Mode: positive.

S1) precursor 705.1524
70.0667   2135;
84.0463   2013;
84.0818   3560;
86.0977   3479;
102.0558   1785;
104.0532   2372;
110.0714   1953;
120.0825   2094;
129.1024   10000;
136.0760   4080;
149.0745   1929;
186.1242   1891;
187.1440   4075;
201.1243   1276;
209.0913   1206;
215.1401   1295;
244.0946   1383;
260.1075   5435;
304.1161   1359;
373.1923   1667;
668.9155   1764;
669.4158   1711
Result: By mass alone: 136.0760 C8H10NO+, 129.1024 C6H13N2O+. Possible markers: 136.0760 (tyrosine immonium). It comes off at 241 s.

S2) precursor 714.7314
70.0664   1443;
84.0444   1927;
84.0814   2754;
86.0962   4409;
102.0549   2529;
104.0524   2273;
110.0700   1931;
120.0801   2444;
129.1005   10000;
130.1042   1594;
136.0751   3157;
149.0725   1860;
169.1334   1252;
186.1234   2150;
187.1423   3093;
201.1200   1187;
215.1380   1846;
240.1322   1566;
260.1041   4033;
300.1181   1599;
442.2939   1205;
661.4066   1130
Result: By mass alone: 169.1334 C9H17N2O+, 102.0549 C4H8NO2+, 86.0962 C5H12N+, 84.0814 C5H10N+, 84.0444 C4H6NO+. Possible markers: 86.0962 (leucine or isoleucine immonium), 84.0814 (lysine or pipecolate immonium), 84.0444 (glutamate or glutamine fragment). It comes off at 242 s.

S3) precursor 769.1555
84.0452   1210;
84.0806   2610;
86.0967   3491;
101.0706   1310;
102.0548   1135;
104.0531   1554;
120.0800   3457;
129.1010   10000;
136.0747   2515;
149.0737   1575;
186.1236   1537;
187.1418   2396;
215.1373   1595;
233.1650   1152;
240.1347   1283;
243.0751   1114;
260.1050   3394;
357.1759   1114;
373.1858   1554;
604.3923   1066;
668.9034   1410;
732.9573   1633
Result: By mass alone: 102.0548 C4H8NO2+, 101.0706 C4H9N2O+, 86.0967 C5H12N+, 84.0806 C5H10N+. Possible markers: 86.0967 (leucine or isoleucine immonium), 84.0806 (lysine or pipecolate immonium). It comes off at 242 s.

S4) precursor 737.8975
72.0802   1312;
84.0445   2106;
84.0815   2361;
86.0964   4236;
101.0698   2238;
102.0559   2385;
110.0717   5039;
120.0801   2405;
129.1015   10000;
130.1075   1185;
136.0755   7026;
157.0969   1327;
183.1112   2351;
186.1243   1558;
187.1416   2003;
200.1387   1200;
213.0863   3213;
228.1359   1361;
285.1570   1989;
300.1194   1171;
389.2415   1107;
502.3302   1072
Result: By mass alone: 136.0755 C8H10NO+, 101.0698 C4H9N2O+, 86.0964 C5H12N+, 84.0445 C4H6NO+, 72.0802 C4H10N+. Possible markers: 136.0755 (tyrosine immonium), 86.0964 (leucine or isoleucine immonium), 84.0445 (glutamate or glutamine fragment). It comes off at 245 s.

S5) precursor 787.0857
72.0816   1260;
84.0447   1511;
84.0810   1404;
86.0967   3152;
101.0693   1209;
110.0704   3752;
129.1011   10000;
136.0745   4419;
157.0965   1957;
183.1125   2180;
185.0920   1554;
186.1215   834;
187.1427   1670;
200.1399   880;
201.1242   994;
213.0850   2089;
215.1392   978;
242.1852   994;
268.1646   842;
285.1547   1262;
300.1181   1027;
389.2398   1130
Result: By mass alone: 101.0693 C4H9N2O+, 86.0967 C5H12N+, 84.0810 C5H10N+, 84.0447 C4H6NO+. Possible markers: 86.0967 (leucine or isoleucine immonium), 84.0447 (glutamate or glutamine fragment). It comes off at 245 s.

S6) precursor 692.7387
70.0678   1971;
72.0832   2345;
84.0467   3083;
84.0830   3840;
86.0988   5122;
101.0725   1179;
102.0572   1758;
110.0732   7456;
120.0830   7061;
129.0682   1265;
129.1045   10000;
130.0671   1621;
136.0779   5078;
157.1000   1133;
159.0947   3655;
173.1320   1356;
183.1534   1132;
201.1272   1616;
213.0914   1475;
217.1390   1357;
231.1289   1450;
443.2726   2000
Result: By mass alone: 173.1320 C13H17+, 157.1000 C12H13+. It comes off at 278 s.

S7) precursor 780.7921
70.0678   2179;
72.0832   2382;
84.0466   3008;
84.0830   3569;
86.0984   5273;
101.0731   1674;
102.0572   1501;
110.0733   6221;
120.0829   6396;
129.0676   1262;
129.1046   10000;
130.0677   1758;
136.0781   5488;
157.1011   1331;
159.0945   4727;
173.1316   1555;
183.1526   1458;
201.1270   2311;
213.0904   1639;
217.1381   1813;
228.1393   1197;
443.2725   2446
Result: By mass alone: 173.1316 C13H17+, 157.1011 C12H13+. It comes off at 278 s.

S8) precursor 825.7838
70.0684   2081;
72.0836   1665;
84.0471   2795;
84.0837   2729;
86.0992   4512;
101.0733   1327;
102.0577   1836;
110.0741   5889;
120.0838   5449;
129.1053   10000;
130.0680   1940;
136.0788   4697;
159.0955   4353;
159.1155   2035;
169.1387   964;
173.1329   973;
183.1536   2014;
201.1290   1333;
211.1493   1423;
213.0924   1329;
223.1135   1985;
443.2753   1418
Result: By mass alone: 159.1155 C12H15+. It comes off at 280 s.

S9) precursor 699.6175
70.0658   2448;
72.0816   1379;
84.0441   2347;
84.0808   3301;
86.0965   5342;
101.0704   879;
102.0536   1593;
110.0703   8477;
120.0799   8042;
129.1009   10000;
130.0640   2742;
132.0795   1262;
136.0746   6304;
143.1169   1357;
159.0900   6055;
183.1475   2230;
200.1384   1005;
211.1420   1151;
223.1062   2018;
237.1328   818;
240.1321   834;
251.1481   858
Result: By mass alone: 132.0795 C9H10N+, 130.0640 C9H8N+, 102.0536 C4H8NO2+, 101.0704 C4H9N2O+, 86.0965 C5H12N+, 84.0808 C5H10N+, 84.0441 C4H6NO+, 70.0658 C4H8N+. Possible markers: 130.0640 (indole methylene), 86.0965 (leucine or isoleucine immonium), 84.0808 (lysine or pipecolate immonium). It comes off at 285 s.

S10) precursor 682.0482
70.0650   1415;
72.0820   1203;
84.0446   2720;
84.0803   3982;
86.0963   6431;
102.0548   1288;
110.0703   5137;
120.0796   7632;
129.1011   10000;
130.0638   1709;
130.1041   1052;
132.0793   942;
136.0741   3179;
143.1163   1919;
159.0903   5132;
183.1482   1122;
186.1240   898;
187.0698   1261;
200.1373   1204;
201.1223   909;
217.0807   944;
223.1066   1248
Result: By mass alone: 159.0903 C10H11N2+, 132.0793 C9H10N+, 130.0638 C9H8N+, 102.0548 C4H8NO2+, 86.0963 C5H12N+, 84.0803 C5H10N+, 84.0446 C4H6NO+, 70.0650 C4H8N+. Possible markers: 159.0903 (tryptophan immonium), 130.0638 (indole methylene), 86.0963 (leucine or isoleucine immonium). It comes off at 289 s.

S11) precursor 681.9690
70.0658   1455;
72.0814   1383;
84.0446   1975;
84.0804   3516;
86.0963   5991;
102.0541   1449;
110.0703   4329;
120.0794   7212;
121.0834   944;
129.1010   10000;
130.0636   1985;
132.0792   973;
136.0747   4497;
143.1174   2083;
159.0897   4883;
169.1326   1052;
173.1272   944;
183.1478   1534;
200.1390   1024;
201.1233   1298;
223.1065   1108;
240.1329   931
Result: By mass alone: 102.0541 C4H8NO2+, 86.0963 C5H12N+, 84.0804 C5H10N+, 84.0446 C4H6NO+, 72.0814 C4H10N+, 70.0658 C4H8N+. Possible markers: 86.0963 (leucine or isoleucine immonium), 84.0804 (lysine or pipecolate immonium), 84.0446 (glutamate or glutamine fragment). It comes off at 291 s.

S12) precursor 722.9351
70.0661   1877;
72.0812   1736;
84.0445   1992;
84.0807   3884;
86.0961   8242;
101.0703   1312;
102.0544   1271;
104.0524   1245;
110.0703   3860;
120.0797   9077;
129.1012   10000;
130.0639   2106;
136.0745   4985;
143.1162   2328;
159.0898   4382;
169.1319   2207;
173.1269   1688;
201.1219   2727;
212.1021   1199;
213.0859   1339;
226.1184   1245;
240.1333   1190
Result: By mass alone: 130.0639 C9H8N+, 102.0544 C4H8NO2+, 101.0703 C4H9N2O+, 86.0961 C5H12N+, 84.0807 C5H10N+, 84.0445 C4H6NO+, 72.0812 C4H10N+. Possible markers: 130.0639 (indole methylene), 86.0961 (leucine or isoleucine immonium), 84.0807 (lysine or pipecolate immonium). It comes off at 294 s.

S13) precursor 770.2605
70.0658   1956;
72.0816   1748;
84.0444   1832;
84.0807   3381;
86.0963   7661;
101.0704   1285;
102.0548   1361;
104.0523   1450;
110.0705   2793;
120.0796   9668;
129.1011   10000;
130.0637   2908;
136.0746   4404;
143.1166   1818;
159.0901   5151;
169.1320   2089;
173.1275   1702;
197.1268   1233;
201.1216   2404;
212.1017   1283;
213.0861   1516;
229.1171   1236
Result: By mass alone: 159.0901 C10H11N2+, 130.0637 C9H8N+, 102.0548 C4H8NO2+, 101.0704 C4H9N2O+, 86.0963 C5H12N+, 84.0807 C5H10N+, 84.0444 C4H6NO+, 70.0658 C4H8N+. Possible markers: 159.0901 (tryptophan immonium), 130.0637 (indole methylene), 86.0963 (leucine or isoleucine immonium). It comes off at 294 s.

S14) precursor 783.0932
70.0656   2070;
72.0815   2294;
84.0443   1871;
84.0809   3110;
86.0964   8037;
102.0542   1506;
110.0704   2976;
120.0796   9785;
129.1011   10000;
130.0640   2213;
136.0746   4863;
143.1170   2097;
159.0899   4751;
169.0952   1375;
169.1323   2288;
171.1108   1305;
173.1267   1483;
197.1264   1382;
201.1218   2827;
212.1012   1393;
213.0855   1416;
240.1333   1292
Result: By mass alone: 130.0640 C9H8N+, 102.0542 C4H8NO2+, 86.0964 C5H12N+, 84.0809 C5H10N+, 84.0443 C4H6NO+, 72.0815 C4H10N+, 70.0656 C4H8N+. Possible markers: 130.0640 (indole methylene), 86.0964 (leucine or isoleucine immonium), 84.0809 (lysine or pipecolate immonium). It comes off at 294 s.

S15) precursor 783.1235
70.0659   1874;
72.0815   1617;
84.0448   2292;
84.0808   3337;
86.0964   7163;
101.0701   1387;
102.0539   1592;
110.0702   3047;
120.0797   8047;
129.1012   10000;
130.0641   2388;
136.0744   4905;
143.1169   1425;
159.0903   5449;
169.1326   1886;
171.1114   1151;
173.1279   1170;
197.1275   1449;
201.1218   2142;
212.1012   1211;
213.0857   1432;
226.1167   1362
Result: By mass alone: 159.0903 C10H11N2+, 130.0641 C9H8N+, 102.0539 C4H8NO2+, 101.0701 C4H9N2O+, 86.0964 C5H12N+, 84.0808 C5H10N+, 84.0448 C4H6NO+, 72.0815 C4H10N+. Possible markers: 159.0903 (tryptophan immonium), 130.0641 (indole methylene), 86.0964 (leucine or isoleucine immonium). It comes off at 296 s.

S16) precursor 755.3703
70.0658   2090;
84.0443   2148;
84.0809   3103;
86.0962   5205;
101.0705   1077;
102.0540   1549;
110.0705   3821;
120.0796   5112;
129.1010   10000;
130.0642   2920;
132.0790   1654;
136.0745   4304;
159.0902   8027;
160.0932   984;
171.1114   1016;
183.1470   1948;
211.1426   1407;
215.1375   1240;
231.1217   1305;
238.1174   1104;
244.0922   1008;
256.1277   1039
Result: By mass alone: 159.0902 C10H11N2+, 130.0642 C9H8N+, 102.0540 C4H8NO2+, 101.0705 C4H9N2O+, 86.0962 C5H12N+, 84.0809 C5H10N+, 84.0443 C4H6NO+, 70.0658 C4H8N+. Possible markers: 159.0902 (tryptophan immonium), 130.0642 (indole methylene), 86.0962 (leucine or isoleucine immonium). It comes off at 297 s.

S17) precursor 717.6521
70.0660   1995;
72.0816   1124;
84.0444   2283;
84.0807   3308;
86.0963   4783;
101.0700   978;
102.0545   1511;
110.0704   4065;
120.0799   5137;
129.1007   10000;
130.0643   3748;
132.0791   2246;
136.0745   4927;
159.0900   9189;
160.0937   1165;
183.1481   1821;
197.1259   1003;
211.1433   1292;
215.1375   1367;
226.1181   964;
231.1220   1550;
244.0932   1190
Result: By mass alone: 130.0643 C9H8N+, 102.0545 C4H8NO2+, 101.0700 C4H9N2O+, 86.0963 C5H12N+, 84.0807 C5H10N+, 84.0444 C4H6NO+. Possible markers: 130.0643 (indole methylene), 86.0963 (leucine or isoleucine immonium), 84.0807 (lysine or pipecolate immonium). It comes off at 299 s.

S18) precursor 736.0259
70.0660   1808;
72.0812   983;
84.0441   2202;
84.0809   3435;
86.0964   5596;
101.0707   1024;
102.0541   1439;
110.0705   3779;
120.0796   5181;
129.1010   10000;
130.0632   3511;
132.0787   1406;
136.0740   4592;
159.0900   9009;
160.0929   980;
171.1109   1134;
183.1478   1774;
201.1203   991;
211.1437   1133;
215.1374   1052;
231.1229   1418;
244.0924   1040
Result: By mass alone: 159.0900 C10H11N2+, 102.0541 C4H8NO2+, 101.0707 C4H9N2O+, 86.0964 C5H12N+, 84.0809 C5H10N+, 84.0441 C4H6NO+, 72.0812 C4H10N+. Possible markers: 159.0900 (tryptophan immonium), 86.0964 (leucine or isoleucine immonium), 84.0809 (lysine or pipecolate immonium). It comes off at 299 s.

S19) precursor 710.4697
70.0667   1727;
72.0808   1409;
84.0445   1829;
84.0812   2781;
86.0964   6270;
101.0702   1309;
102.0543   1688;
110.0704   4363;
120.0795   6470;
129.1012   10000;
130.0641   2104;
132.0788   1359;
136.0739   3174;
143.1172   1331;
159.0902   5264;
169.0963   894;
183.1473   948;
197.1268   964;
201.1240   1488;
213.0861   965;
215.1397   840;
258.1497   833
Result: By mass alone: 159.0902 C10H11N2+, 130.0641 C9H8N+, 102.0543 C4H8NO2+, 101.0702 C4H9N2O+, 86.0964 C5H12N+, 84.0812 C5H10N+, 84.0445 C4H6NO+, 72.0808 C4H10N+. Possible markers: 159.0902 (tryptophan immonium), 130.0641 (indole methylene), 86.0964 (leucine or isoleucine immonium). It comes off at 302 s.

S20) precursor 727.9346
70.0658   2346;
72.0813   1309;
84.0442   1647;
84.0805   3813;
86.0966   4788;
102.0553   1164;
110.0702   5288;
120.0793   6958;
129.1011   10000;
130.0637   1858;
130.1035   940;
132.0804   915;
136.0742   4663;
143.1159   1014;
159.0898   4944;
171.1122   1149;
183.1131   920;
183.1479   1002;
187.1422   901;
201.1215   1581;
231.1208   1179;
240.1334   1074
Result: By mass alone: 132.0804 C9H10N+, 130.0637 C9H8N+, 102.0553 C4H8NO2+, 86.0966 C5H12N+, 84.0805 C5H10N+, 84.0442 C4H6NO+, 72.0813 C4H10N+, 70.0658 C4H8N+. Possible markers: 130.0637 (indole methylene), 86.0966 (leucine or isoleucine immonium), 84.0805 (lysine or pipecolate immonium). It comes off at 303 s.

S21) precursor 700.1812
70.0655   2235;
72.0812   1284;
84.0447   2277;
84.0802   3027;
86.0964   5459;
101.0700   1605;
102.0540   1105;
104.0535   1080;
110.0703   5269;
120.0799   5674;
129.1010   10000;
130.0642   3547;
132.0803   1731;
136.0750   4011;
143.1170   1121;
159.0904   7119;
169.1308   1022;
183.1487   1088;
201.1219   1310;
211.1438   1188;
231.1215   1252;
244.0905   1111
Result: By mass alone: 159.0904 C10H11N2+, 132.0803 C9H10N+, 130.0642 C9H8N+, 102.0540 C4H8NO2+, 101.0700 C4H9N2O+, 86.0964 C5H12N+, 84.0802 C5H10N+, 84.0447 C4H6NO+, 72.0812 C4H10N+, 70.0655 C4H8N+. Possible markers: 159.0904 (tryptophan immonium), 130.0642 (indole methylene), 86.0964 (leucine or isoleucine immonium). It comes off at 303 s.

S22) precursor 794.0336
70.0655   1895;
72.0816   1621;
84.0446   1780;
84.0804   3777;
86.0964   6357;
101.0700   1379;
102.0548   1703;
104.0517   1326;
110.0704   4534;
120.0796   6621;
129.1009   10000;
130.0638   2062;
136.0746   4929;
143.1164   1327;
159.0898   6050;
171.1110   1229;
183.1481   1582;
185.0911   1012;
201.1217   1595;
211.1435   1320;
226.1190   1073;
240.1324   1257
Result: By mass alone: 130.0638 C9H8N+, 102.0548 C4H8NO2+, 101.0700 C4H9N2O+, 86.0964 C5H12N+, 84.0804 C5H10N+, 84.0446 C4H6NO+, 70.0655 C4H8N+. Possible markers: 130.0638 (indole methylene), 86.0964 (leucine or isoleucine immonium), 84.0804 (lysine or pipecolate immonium). It comes off at 304 s.

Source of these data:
Organism: Rattus sp.
Acquired on: maXis
Preparation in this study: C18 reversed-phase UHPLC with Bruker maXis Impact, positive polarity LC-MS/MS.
Material: pelvic floor muscle
Extract: dilution 1X
Dataset: Rat Pelvic Floor Muscles Test Dataset Upload 2
Keywords: rat, pelvic floor muscles, pregnancy
Repository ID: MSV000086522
